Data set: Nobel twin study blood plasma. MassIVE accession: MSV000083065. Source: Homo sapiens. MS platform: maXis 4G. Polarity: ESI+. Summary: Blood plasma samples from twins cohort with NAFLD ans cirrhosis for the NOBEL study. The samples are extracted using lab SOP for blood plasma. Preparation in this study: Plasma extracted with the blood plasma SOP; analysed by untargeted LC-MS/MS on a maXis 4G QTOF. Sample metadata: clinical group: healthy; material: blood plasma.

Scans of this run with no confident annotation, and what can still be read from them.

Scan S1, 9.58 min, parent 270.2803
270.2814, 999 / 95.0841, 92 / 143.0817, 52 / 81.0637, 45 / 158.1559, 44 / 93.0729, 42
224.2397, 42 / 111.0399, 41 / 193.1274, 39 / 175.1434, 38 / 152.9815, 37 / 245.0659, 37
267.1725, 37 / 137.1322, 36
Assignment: Tentative composition C17H36NO+. A better scan would help confirm this.

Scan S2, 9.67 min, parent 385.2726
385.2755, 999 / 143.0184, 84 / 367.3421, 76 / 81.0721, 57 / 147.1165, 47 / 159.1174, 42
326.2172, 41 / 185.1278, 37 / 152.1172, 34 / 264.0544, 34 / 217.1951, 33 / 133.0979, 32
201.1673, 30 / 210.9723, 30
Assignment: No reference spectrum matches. No formula scored well. By mass alone: 159.1174 C12H15+, 133.0979 C5H13N2O2+.

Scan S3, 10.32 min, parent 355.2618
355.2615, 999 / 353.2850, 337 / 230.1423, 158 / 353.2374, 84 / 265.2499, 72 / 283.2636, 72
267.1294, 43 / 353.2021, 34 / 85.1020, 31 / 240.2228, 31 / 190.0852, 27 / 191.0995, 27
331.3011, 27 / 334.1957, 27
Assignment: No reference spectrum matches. No formula scored well. By mass alone: 85.1020 C6H13+.

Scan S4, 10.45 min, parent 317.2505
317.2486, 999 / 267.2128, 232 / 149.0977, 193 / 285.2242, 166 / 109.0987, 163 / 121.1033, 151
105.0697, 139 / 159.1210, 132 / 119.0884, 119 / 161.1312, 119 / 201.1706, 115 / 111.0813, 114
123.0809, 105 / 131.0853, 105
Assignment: Ion formula C21H33O2+; adduct and structure open. A better scan would help confirm this.

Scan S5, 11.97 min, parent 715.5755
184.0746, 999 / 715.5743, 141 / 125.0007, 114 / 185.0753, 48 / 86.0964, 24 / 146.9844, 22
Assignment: Likely the lipid SM 35:2;O2 (C40H79N2O6P, [M+H]+).
Peaks:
- m/z 715.5743 precursor
- m/z 184.0746 C5H15NO4P+
- m/z 125.0007 C2H6O4P+

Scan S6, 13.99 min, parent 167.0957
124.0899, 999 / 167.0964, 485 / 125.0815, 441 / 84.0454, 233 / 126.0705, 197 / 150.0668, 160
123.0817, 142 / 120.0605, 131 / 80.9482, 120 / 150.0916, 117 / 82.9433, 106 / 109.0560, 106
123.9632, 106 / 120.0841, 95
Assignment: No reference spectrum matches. No formula scored well. Losses from the precursor: HNCO to 124.0899. By mass alone: 123.0817 C8H11O+, 84.0454 C4H6NO+.

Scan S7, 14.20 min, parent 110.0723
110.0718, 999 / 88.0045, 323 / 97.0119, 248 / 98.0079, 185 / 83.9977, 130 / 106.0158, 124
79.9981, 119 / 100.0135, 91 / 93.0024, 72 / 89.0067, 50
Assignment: Ion formula C5H8N3+; adduct and structure open. A better scan would help confirm this.
